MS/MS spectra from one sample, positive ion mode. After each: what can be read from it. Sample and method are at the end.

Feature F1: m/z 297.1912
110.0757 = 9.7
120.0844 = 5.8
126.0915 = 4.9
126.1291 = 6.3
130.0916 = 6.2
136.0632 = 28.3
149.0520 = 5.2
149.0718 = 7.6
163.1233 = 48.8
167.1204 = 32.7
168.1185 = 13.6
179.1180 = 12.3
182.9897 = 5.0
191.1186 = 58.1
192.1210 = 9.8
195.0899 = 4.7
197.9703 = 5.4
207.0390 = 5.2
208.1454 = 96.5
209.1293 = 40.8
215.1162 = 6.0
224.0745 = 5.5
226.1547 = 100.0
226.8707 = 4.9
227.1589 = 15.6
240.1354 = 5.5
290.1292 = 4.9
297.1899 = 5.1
Tentative composition C14H25N4O3+. This scan alone may not settle the call. Confidence 0.78. RT = 1.1 min.
Assigned peaks: 297.1899 = C14H25N4O3+ precursor; 240.1354 = C11H18N3O3+ loss of C3H7N; 226.1547 = C11H20N3O2+ loss of C3H5NO; 215.1162 = C8H15N4O3+ loss of C6H10; 209.1293 = C11H17N2O2+ loss of C3H8N2O; 208.1454 = C11H18N3O+ loss of C3H7NO2; 191.1186 = C11H15N2O+; 179.1180 = C10H15N2O+; 163.1233 = C10H15N2+; 149.0718 = C8H9N2O+; 126.1291 = C8H16N+; 126.0915 = C7H12NO+

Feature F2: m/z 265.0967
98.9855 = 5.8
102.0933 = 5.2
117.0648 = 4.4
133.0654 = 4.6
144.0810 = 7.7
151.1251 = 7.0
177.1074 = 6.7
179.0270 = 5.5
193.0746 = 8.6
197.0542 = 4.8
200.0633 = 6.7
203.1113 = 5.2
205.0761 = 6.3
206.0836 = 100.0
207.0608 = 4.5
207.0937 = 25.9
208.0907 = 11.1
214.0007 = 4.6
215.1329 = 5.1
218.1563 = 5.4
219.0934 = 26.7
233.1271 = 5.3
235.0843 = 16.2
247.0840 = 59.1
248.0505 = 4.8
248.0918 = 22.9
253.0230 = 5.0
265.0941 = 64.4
Neutral losses: CH2O2 to 219.0934. Low-mass fragments fit 144.0810 C10H10N+. RT = 3.3 min

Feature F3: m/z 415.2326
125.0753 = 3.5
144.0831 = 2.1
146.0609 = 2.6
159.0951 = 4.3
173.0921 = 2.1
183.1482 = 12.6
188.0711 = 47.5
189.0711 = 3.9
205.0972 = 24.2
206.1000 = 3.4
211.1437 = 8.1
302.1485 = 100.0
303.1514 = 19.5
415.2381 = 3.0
Tentatively CCC(C)C(N)C(=O)N1CCCC1C(=O)NC(Cc1c[nH]c2ccccc12)C(=O)O or a related isomer (C22H30N4O4, [M+H]+). Class: Carboxylic acids and derivatives. Confidence 0.52. RT = 3.3 min.
Assigned peaks: 415.2381 = C22H31N4O4+ precursor; 302.1485 = C16H20N3O3+; 211.1437 = C11H19N2O2+; 205.0972 = C11H13N2O2+; 188.0711 = C11H10NO2+; 183.1482 = C10H19N2O+
Chance of each structure for C22H30N4O4 [M+H]+: CCC(C)C(N)C(=O)N1CCCC1C(=O)NC(Cc1c[nH]c2ccccc12)C(=O)O: 0.24; CC(C)CC(N)C(=O)N1CCCC1C(=O)NC(Cc1c[nH]c2ccccc12)C(=O)O: 0.16; not listed: 0.60

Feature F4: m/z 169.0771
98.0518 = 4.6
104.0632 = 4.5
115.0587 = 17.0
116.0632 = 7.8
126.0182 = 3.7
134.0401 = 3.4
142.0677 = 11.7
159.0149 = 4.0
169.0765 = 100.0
Composition C11H9N2+; not identified further. This scan alone may not settle the call. RT = 2.6 min

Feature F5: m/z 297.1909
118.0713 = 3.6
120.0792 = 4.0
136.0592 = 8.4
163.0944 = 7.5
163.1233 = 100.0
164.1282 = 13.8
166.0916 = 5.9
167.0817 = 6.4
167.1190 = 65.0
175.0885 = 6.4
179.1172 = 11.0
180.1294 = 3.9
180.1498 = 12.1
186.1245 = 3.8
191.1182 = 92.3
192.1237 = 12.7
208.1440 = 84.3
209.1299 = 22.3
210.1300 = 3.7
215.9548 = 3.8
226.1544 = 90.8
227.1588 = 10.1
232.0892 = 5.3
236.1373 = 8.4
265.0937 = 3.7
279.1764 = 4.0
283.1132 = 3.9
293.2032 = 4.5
Tentative composition C14H25N4O3+. Confidence 0.80. RT = 1.2 min.
Assigned peaks: 226.1544 = C11H20N3O2+ loss of C3H5NO; 209.1299 = C11H17N2O2+ loss of C3H8N2O; 208.1440 = C11H18N3O+ loss of C3H7NO2; 191.1182 = C11H15N2O+; 180.1498 = C10H18N3+; 179.1172 = C10H15N2O+; 167.1190 = C9H15N2O+; 167.0817 = C8H11N2O2+; 163.1233 = C10H15N2+

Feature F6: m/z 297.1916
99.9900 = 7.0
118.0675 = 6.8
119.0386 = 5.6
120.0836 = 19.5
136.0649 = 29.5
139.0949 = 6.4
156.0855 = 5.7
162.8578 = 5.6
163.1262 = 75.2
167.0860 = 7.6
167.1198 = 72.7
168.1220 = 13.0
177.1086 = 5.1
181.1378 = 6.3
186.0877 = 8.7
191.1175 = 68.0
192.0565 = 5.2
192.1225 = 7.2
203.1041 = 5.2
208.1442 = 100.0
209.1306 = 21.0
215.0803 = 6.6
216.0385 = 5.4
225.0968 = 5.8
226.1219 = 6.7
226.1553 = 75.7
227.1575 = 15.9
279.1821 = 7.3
Tentative composition C14H25N4O3+. This scan alone may not settle the call. Confidence 0.79. RT = 1.1 min.
Assigned peaks: 279.1821 = C14H23N4O2+ loss of H2O; 226.1553 = C11H20N3O2+ loss of C3H5NO; 225.0968 = C9H13N4O3+ loss of C5H12; 209.1306 = C11H17N2O2+ loss of C3H8N2O; 208.1442 = C11H18N3O+ loss of C3H7NO2; 191.1175 = C11H15N2O+; 186.0877 = C7H12N3O3+; 167.1198 = C9H15N2O+

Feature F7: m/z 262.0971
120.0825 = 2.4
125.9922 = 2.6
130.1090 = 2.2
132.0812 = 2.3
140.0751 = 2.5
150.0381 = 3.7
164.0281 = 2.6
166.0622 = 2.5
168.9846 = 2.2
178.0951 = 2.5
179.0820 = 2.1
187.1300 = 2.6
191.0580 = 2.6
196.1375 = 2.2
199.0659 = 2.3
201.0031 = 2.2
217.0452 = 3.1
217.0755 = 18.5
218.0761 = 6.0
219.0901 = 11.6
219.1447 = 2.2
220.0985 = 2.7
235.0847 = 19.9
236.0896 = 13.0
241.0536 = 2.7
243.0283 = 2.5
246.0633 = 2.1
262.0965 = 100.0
Tentative composition C16H12N3O+. This scan alone may not settle the call. RT = 2.9 min

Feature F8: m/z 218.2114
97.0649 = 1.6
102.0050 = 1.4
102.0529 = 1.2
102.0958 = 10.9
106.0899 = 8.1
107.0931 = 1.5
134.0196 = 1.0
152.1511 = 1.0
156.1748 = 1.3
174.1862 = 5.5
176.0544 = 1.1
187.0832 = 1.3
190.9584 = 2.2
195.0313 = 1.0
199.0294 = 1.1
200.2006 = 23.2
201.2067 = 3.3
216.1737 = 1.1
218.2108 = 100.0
Likely formula C12H27NO2 ([M+H]+, ion C12H28NO2+). Class: Organonitrogen compounds. Confidence 0.83. RT = 3.5 min.
Assigned peaks: 218.2108 = C12H28NO2+ precursor; 200.2006 = C12H26NO+ loss of H2O; 174.1862 = C10H24NO+ loss of C2H4O; 156.1748 = C10H22N+ loss of C2H6O2; 97.0649 = C6H9O+
Chance of each structure for C12H27NO2 [M+H]+: 2-[2-hydroxyethyl(octyl)amino]ethanol, CCCCCCCCN(CCO)CCO: 0.43; not listed: 0.57

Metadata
Sample origin: Bacillus subtilis
Mass spectrometer: maXis
Study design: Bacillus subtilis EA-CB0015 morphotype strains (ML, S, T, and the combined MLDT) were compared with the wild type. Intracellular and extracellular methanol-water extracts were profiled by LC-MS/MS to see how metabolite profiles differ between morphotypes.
Run details: genotype: morphotype S; strain: EA-CB0015
Project: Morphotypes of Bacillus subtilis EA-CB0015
